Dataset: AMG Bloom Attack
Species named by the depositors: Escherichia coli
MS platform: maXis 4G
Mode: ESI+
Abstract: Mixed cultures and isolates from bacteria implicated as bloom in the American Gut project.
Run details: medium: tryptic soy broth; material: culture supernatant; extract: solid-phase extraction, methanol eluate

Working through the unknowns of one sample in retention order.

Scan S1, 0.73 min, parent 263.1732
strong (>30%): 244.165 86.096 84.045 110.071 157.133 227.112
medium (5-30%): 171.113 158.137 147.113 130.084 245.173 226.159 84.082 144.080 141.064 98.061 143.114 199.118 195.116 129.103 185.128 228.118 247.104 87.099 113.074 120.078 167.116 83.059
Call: Fragments with one fitting formula: 98.061 C5H8NO+, 86.096 C5H12N+, 84.082 C5H10N+, 84.045 C4H6NO+. Possible markers: 86.096 (leucine or isoleucine immonium), 84.045 (glutamate or glutamine fragment).

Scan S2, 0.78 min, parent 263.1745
strong (>30%): 86.096 [C5H12N+] 157.134 [C8H17N2O+] 244.168 84.045 [C4H6NO+] 110.072 147.113 [C6H15N2O2+]
medium (5-30%): 227.117 84.081 [C5H10N+] 126.055 [C6H8NO2+] 158.133 171.113 [C8H15N2O2+] 245.168 129.100 [C6H13N2O+] 130.086 [C6H12NO2+] 185.124 98.059 [C5H8NO+] 144.080 [C10H10N+] 219.113 [C12H15N2O2+] 87.099 157.105 209.101 226.152 166.059 210.102 120.087 113.071 [C5H9N2O+] 160.080 156.077
Call: Tentative composition C15H23N2O2+. A better scan would help confirm this.

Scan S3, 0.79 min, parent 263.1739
strong (>30%): 157.134 [C8H17N2O+] 86.096 [C5H12N+] 244.167 84.081 [C5H10N+] 84.043 [C4H6NO+] 110.070
medium (5-30%): 147.109 171.113 [C8H15N2O2+] 167.119 [C9H15N2O+] 130.088 227.113 226.152 185.122 116.071 [C5H10NO2+] 131.088 129.069 [C10H9+] 213.142 120.079 [C8H10N+] 169.063 126.058 158.133 130.068 84.959 181.108 141.064 [C6H9N2O2+] 200.065 129.103 [C6H13N2O+] 85.087
Call: Tentative composition C15H23N2O2+. A better scan would help confirm this.

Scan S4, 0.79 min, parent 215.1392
strong (>30%): 169.133 [C9H17N2O+] 215.141 [C10H19N2O3+ (precursor)] 197.130 [C10H17N2O2+] 86.097 [C5H12N+]
medium (5-30%): 153.112 141.098 141.132 213.119 84.964 155.078 123.046 96.080 [C6H10N+] 169.087 [C9H13O3+] 198.154 88.076 [C4H10NO+] 110.075 156.095 84.060 110.060 [C6H8NO+] 113.071 [C5H9N2O+] 114.055 [C5H8NO2+] 187.126 104.054 170.140 86.061 [C4H8NO+] 147.097 142.108 156.135
Call: Likely formula C10H18N2O3 ([M+H]+, ion C10H19N2O3+).

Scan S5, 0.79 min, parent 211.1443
strong (>30%): 211.145 [C11H19N2O2+ (precursor)]
medium (5-30%): 86.095 [C5H12N+] 183.151 [C10H19N2O+] 138.128 [C9H16N+]
weak (<5%): 147.106 154.080 177.103 [C10H13N2O+] 84.082 [C5H10N+] 127.089 155.078 147.090 [C9H11N2+] 113.104 165.100 [C9H13N2O+] 203.080 130.090 110.047 156.077 176.079 187.037 169.091 135.081 [C9H11O+] 141.108 115.045 110.067 129.079 142.099 209.005 87.099
Call: Tentative composition C11H19N2O2+. Class: Carboxylic acids and derivatives.

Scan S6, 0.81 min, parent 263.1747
strong (>30%): 86.096 [C5H12N+] 244.169 157.134 [C8H17N2O+]
medium (5-30%): 110.071 84.081 [C5H10N+] 171.112 [C8H15N2O2+] 84.046 [C4H6NO+] 130.086 [C6H12NO2+] 245.172 156.072 147.111 [C6H15N2O2+] 120.082 185.127 [C9H17N2O2+] 246.170 227.115 219.121 209.109 195.120 87.100 167.129 249.079 130.047 160.069 226.162 244.246 129.105 234.118
weak (<5%): 98.062
Call: Tentative composition C15H23N2O2+. A better scan would help confirm this.

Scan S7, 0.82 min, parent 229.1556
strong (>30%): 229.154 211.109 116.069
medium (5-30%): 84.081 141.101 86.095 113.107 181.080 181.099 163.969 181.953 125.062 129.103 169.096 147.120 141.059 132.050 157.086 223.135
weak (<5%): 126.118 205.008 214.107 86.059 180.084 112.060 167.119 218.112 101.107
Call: Ion formula C11H21N2O3+; adduct and structure open. A better scan would help confirm this.

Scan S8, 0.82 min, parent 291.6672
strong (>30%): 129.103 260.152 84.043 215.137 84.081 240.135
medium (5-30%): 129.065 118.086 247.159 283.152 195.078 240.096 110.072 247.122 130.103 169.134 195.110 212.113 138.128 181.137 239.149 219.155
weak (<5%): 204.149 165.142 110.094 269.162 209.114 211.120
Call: Fragments with one fitting formula: 84.081 C5H10N+. Possible markers: 84.081 (lysine or pipecolate immonium).

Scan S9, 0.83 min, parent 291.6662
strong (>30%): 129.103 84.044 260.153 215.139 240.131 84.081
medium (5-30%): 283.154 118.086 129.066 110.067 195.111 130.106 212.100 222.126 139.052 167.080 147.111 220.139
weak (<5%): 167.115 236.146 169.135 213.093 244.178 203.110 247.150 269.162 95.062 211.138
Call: Fragments with one fitting formula: 84.081 C5H10N+. Possible markers: 84.081 (lysine or pipecolate immonium).

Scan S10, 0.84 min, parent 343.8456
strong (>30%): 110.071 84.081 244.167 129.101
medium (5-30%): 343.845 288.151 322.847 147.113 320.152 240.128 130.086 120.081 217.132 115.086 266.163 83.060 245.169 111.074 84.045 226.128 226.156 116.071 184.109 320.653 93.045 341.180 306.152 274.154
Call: Fragments with one fitting formula: 120.081 C8H10N+, 116.071 C5H10NO2+, 115.086 C5H11N2O+, 84.081 C5H10N+, 84.045 C4H6NO+. Possible markers: 120.081 (phenylalanine immonium), 84.081 (lysine or pipecolate immonium).

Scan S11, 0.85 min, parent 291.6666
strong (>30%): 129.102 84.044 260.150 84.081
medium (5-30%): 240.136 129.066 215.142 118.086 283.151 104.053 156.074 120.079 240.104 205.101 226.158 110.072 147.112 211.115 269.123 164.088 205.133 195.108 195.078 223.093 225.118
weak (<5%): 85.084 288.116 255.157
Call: Fragments with one fitting formula: 84.081 C5H10N+. Possible markers: 84.081 (lysine or pipecolate immonium).

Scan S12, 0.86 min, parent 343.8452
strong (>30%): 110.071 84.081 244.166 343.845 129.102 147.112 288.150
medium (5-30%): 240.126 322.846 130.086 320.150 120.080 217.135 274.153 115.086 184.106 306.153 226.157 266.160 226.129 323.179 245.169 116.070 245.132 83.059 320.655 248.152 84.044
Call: Fragments with one fitting formula: 116.070 C5H10NO2+, 115.086 C5H11N2O+, 84.081 C5H10N+. Possible markers: 84.081 (lysine or pipecolate immonium).

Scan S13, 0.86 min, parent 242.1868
strong (>30%): 242.188 [C12H24N3O2+ (precursor)] 225.160 [C12H21N2O2+]
medium (5-30%): 113.108 [C6H13N2+] 141.102 [C7H13N2O+] 146.065 86.096 [C5H12N+] 128.068 197.162 120.078 [C3H10N3O2+] 112.076 [C6H10NO+] 193.130 170.103 175.119 84.080 [C5H10N+] 143.087 169.103 193.033 146.097 [C10H12N+] 214.114
weak (<5%): 152.143 [C10H18N+] 156.070 110.077 226.164 82.061 168.080 121.085 87.102 95.060 [C5H7N2+]
Call: Tentative composition C12H24N3O2+.

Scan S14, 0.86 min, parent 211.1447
strong (>30%): 211.144 [C11H19N2O2+ (precursor)] 84.081 [C5H10N+] 141.103 [C7H13N2O+]
medium (5-30%): 86.095 [C5H12N+] 129.102 [C6H13N2O+] 136.074 [C8H10NO+] 113.109 147.112 [C6H15N2O2+] 154.075 169.099 183.153 85.040 [C3H5N2O+] 190.127 84.044 [C4H6NO+] 127.086 [C6H11N2O+]
weak (<5%): 138.130 156.141 142.105 165.048 102.055 [C4H8NO2+] 130.085 [C6H12NO2+] 138.995 121.076 [C7H9N2+] 198.802 184.150 166.098 87.043 [C4H7O2+] 165.081
Call: Tentative composition C11H19N2O2+.

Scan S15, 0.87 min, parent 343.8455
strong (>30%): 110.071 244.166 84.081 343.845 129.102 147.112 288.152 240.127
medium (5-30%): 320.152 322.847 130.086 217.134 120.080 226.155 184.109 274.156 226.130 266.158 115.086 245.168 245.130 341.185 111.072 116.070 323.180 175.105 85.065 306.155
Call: Fragments with one fitting formula: 116.070 C5H10NO2+, 115.086 C5H11N2O+, 84.081 C5H10N+. Possible markers: 84.081 (lysine or pipecolate immonium).

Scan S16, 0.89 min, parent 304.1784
strong (>30%): 304.177 [C15H22N5O2+ (precursor)] 245.131
medium (5-30%): 217.133 [C13H17N2O+] 98.059 [C5H8NO+] 175.088 [C10H11N2O+] 86.096 [C5H12N+] 120.081 [C8H10N+] 246.133 287.150 [C15H19N4O2+] 200.106 [C13H14NO+] 130.066 [C9H8N+]
weak (<5%): 91.055 [C7H7+] 170.096 [C12H12N+] 188.067 147.091 [C9H11N2+] 172.114 185.168 213.161 189.125 112.086 [C5H10N3+] 155.078 203.139 245.095 129.100 110.071 [C5H8N3+] 244.140 131.053 218.146
Call: Ion formula C15H22N5O2+; adduct and structure open. Class: Carboxylic acids and derivatives.

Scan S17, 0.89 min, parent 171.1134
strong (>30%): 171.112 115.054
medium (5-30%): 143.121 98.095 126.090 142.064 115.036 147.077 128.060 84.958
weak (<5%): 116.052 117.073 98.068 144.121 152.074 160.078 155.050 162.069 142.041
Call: Ion formula C8H15N2O2+; adduct and structure open. A better scan would help confirm this.

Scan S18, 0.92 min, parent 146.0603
strong (>30%): 146.060 [C9H8NO+ (precursor)] 118.065 [C8H8N+]
medium (5-30%): 117.059 91.055 [C7H7+] 119.071
weak (<5%): 144.078 133.077 99.045 106.025 109.041 117.920 103.048 115.052 121.967 131.054
Call: Ion formula C9H8NO+; adduct and structure open. A better scan would help confirm this.

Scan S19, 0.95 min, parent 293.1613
strong (>30%): 293.162 [C14H21N4O3+ (precursor)] 219.162 247.156 [C13H19N4O+]
medium (5-30%): 221.177 [C12H21N4+] 265.166 [C13H21N4O2+] 139.123 [C8H15N2+] 275.151 [C14H19N4O2+] 136.086 [C7H10N3+] 83.060 [C4H7N2+] 95.060 [C5H7N2+] 220.163 137.106 [C8H13N2+] 248.161 124.087 [C6H10N3+]
weak (<5%): 134.071 [C7H8N3+] 204.149 [C12H18N3+] 222.182 202.133 [C12H16N3+] 109.067 231.164 110.096 [C7H12N+] 149.082 249.169 163.120 122.073 125.104 110.069 266.169
Call: Ion formula C14H21N4O3+; adduct and structure open. Class: Carboxylic acids and derivatives.
Structure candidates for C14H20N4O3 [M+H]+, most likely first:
- CC(C)CC1NC=CN(C(Cc2cnc[nH]2)C(=O)O)C1=O (in silico): 0.10
- none of these: 0.90
